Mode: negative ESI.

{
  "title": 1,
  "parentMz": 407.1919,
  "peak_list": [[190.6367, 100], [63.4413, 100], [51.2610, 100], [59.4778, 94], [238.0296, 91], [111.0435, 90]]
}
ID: Tentative composition C18H31O10-. This scan alone may not settle the call. Some main peaks are unassigned, so the spectrum may be mixed. Retention 1126 s. Collision energy 30.

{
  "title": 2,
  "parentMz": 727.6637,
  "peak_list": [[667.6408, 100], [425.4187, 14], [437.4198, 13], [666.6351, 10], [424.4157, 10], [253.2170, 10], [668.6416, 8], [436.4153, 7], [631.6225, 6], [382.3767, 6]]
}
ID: Composition C44H88NO6-; not identified further. What was isolated is the M+1 isotope of that ion. The spectrum may be mixed. Retention 1126 s. Collision energy 30.

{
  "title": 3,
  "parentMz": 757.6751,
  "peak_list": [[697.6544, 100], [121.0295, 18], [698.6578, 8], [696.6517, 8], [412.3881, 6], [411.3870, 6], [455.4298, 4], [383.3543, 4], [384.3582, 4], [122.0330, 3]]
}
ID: Tentative composition C45H90NO7-. What was isolated is the M+1 isotope of that ion. Retention 1126 s. Collision energy 30.

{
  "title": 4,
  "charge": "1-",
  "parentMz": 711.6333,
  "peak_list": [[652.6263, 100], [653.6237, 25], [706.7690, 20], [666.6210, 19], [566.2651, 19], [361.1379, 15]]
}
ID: Tentative composition C43H84NO6-. What was isolated is the M+1 isotope of that ion. Retention 1126 s. Collision energy 30.

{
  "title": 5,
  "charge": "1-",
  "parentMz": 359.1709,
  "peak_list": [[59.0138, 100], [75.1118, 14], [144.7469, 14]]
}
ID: Composition C17H27O8-; not identified further. This scan alone may not settle the call. Retention 1127 s. Collision energy 30.
Assigned peaks: 59.0138 = C2H3O2-

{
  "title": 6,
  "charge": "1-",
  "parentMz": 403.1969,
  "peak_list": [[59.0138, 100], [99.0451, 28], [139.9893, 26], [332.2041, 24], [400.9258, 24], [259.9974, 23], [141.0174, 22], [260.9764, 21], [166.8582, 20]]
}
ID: Composition C19H31O9-; not identified further. This scan alone may not settle the call. Some main peaks are unassigned, so the spectrum may be mixed. The spectrum may be mixed. Retention 1127 s. Collision energy 30.

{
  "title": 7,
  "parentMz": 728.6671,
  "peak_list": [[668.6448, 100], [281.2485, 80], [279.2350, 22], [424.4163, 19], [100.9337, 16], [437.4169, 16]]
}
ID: Tentative composition C44H88NO6-. What was isolated is the M+2 isotope of that ion. The spectrum may be mixed. Retention 1127 s. Collision energy 30.

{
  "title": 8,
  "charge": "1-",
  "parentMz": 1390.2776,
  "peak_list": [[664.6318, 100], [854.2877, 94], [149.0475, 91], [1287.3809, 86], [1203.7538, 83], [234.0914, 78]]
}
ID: Tentative composition C86H169N2O10-. Another ion of the same compound would help confirm this. Some main peaks are unassigned, so the spectrum may be mixed. Retention 1127 s. Collision energy 30.

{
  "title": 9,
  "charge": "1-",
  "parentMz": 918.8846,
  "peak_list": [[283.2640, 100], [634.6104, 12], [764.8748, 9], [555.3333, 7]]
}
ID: Ion C59H116NO5-, likely [M-H]- of C59H117NO5; structure open. Retention 1127 s. Collision energy 30.
Assigned peaks: 283.2640 = C18H35O2-

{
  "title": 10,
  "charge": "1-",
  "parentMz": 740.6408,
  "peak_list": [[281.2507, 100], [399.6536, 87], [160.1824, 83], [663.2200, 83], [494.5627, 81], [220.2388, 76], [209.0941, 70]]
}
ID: Tentative composition C44H86NO7-. Another ion of the same compound would help confirm this. Some main peaks are unassigned, so the spectrum may be mixed. Retention 1127 s. Collision energy 30.

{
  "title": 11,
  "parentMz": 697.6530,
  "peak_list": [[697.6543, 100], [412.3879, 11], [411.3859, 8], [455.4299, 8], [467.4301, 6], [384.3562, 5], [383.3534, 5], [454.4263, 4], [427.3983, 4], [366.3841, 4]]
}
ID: Formula: undetermined. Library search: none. The spectrum may be mixed. Retention 1128 s. Collision energy 30.

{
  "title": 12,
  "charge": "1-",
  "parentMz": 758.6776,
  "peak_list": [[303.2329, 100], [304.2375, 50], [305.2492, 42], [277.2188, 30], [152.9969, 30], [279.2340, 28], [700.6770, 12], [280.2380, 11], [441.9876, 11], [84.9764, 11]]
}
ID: Tentative composition C45H90NO7-. What was isolated is the M+2 isotope of that ion. Retention 1128 s. Collision energy 30.

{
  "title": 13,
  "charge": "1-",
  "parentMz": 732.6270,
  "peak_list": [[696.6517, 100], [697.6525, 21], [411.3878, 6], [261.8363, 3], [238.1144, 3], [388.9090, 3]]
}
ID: Tentative composition C43H87ClNO5-. Another ion of the same compound would help confirm this. Retention 1128 s. Collision energy 30.
Assigned peaks: 696.6517 = C43H86NO5-

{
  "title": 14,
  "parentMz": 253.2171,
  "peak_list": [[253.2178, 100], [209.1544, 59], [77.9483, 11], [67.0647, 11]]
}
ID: Tentative composition C16H29O2-. May be an in-source fragment. Retention 1128 s. Collision energy 30.
Assigned peaks: 253.2178 = C16H29O2- precursor; 209.1544 = C13H21O2-

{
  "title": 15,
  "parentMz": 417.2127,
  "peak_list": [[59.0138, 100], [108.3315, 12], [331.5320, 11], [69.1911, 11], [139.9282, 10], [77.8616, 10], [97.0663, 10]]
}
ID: Tentative composition C20H33O9-. The spectrum may be mixed. Retention 1128 s. Collision energy 30.
Assigned peaks: 97.0663 = C6H9O-; 59.0138 = C2H3O2-

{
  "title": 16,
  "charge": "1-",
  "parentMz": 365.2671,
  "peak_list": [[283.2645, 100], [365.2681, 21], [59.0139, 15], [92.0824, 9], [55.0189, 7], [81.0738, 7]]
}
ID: Formula candidates: C20H36F3O2- 0.20. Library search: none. Retention 1128 s. Collision energy 30.

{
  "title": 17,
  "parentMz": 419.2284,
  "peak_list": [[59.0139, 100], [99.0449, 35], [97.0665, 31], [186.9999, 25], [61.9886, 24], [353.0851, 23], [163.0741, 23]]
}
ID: Tentative composition C20H35O9-. This scan alone may not settle the call. The spectrum may be mixed. Retention 1128 s. Collision energy 30.
Assigned peaks: 99.0449 = C5H7O2-; 97.0665 = C6H9O-; 59.0139 = C2H3O2-

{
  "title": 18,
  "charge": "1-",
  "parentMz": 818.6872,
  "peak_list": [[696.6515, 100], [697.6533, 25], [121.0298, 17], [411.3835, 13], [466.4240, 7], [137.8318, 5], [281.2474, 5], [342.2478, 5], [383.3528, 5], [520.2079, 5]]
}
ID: Tentative composition C50H92NO7-. Retention 1128 s. Collision energy 30.
Assigned peaks: 696.6515 = C43H86NO5-; 411.3835 = C26H51O3-; 383.3528 = C24H47O3-; 121.0298 = C7H5O2-

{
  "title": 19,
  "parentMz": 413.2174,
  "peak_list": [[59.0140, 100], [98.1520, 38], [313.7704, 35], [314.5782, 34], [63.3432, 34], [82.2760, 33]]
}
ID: Composition C21H33O8-; not identified further. Another ion of the same compound would help confirm this. Some main peaks are unassigned, so the spectrum may be mixed. The spectrum may be mixed. Retention 1128 s. Collision energy 30.

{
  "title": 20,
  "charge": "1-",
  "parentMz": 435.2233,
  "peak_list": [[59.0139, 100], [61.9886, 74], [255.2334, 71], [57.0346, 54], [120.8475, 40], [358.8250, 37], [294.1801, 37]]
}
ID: Tentative composition C20H35O10-. Another ion of the same compound would help confirm this. Retention 1129 s. Collision energy 30.
Assigned peaks: 255.2334 = C16H31O2-; 59.0139 = C2H3O2-; 57.0346 = C3H5O-

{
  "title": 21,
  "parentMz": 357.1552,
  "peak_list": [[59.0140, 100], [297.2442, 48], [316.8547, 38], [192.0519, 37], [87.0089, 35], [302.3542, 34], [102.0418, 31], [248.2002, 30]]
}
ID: Tentative composition C17H25O8-. This scan alone may not settle the call. Some main peaks are unassigned, so the spectrum may be mixed. The spectrum may be mixed. Retention 1129 s. Collision energy 30.

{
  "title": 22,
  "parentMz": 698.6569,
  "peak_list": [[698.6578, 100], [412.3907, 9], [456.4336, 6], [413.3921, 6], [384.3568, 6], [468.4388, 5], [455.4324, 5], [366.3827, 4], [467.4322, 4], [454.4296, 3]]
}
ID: Tentative composition C43H86NO5-. What was isolated is the M+2 isotope of that ion. The spectrum may be mixed. Retention 1129 s. Collision energy 30.

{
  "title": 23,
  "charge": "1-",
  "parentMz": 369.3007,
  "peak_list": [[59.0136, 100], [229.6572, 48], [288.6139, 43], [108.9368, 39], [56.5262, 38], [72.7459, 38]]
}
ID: Composition C22H41O4-; not identified further. This scan alone may not settle the call. The spectrum may be mixed. Retention 1129 s. Collision energy 30.

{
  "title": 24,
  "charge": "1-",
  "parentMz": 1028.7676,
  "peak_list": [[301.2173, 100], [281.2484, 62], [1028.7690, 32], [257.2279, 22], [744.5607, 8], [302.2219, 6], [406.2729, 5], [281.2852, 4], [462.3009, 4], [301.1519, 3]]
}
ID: Ion C61H107NO9P-, likely [M-H]- of C61H108NO9P; structure open. Retention 1129 s. Collision energy 30.
Assigned peaks: 1028.7690 = C61H107NO9P- precursor; 406.2729 = C20H41NO5P-; 301.2173 = C20H29O2-; 281.2852 = C19H37O-; 281.2484 = C18H33O2-; 257.2279 = C19H29-
Ranked candidates for C61H108NO9P [M-H]-: CCC=CCC=CCC=CCC=CCC=CCCCC(=O)OC(COC(=O)CCCCC=CCCCCCCCCCCC)COP(=O)(O)OCCNC(=O)CCCCCCCCCCCCCCCCC: 30%; CCC=CCC=CCC=CCC=CCC=CCCCC(=O)OCC(COP(=O)(O)OCCNC(=O)CCCCCCCCCCCCCCCCC)OC(=O)CCCCCCCC=CCCCCCCCC: 9%; not listed: 61%

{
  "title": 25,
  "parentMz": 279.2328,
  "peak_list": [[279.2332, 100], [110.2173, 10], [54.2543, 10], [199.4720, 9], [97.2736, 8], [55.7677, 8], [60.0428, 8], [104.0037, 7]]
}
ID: Tentative composition C18H31O2-. Another ion of the same compound would help confirm this. Retention 1129 s. Collision energy 30.

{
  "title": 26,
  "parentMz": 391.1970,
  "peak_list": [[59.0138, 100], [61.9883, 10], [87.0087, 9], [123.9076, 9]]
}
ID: Composition C18H31O9-; not identified further. This scan alone may not settle the call. The spectrum may be mixed. Retention 1130 s. Collision energy 30.
Assigned peaks: 87.0087 = C3H3O3-; 59.0138 = C2H3O2-

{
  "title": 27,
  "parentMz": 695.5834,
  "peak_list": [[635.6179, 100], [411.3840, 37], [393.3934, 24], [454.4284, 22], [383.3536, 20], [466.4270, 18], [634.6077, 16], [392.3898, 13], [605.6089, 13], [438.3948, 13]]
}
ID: Reads as inorganic or metal-containing ion. This scan alone may not settle the call. The spectrum may be mixed. Retention 1130 s. Collision energy 30.

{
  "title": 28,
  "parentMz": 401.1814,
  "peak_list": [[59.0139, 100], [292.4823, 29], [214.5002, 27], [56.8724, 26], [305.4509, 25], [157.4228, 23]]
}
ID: Composition C19H29O9-; not identified further. This scan alone may not settle the call. Some main peaks are unassigned, so the spectrum may be mixed. The spectrum may be mixed. Retention 1130 s. Collision energy 30.

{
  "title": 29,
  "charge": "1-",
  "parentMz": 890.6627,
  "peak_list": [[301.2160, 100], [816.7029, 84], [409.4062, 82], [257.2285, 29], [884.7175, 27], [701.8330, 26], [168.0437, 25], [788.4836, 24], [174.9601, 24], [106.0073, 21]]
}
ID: Composition C52H93NO8P-; not identified further. This scan alone may not settle the call. Retention 1130 s. Collision energy 30.

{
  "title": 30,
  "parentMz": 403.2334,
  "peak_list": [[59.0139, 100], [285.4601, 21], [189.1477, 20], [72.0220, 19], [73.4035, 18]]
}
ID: Tentative composition C20H35O8-. The spectrum may be mixed. Retention 1130 s. Collision energy 30.
Assigned peaks: 59.0139 = C2H3O2-

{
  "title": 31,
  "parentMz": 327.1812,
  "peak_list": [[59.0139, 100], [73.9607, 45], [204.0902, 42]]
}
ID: Tentative composition C17H27O6-. The spectrum may be mixed. Retention 1130 s. Collision energy 30.
Assigned peaks: 59.0139 = C2H3O2-

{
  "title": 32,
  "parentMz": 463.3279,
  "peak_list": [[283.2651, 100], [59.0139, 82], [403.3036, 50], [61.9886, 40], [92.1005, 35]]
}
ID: Tentative composition C24H47O8-. Another ion of the same compound would help confirm this. The spectrum may be mixed. Retention 1130 s. Collision energy 30.
Assigned peaks: 283.2651 = C18H35O2-; 59.0139 = C2H3O2-

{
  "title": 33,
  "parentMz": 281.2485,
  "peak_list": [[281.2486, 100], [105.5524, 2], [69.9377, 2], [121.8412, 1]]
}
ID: Composition C18H33O2-; not identified further. May be an in-source fragment. Retention 1131 s. Collision energy 30.

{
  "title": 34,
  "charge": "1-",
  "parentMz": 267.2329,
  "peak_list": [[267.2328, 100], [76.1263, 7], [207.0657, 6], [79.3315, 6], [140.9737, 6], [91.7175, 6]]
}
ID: Composition C17H31O2-; not identified further. This scan alone may not settle the call. Retention 1131 s. Collision energy 30.

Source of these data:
Organism or sample type: Caenorhabditis elegans
MS platform: Thermo Orbitrap ID-X Tribrid
Study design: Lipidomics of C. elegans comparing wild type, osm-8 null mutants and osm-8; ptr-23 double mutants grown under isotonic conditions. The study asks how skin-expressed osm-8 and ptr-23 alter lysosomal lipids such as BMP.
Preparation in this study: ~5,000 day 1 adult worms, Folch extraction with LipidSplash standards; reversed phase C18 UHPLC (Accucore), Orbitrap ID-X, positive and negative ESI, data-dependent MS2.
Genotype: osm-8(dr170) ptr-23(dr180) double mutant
Method: negative mode lipidomics, C18
Time: day 1 adult
Material: whole worms (day 1 adults)
Medium: NGM plates with OP50, 51 mM NaCl
Data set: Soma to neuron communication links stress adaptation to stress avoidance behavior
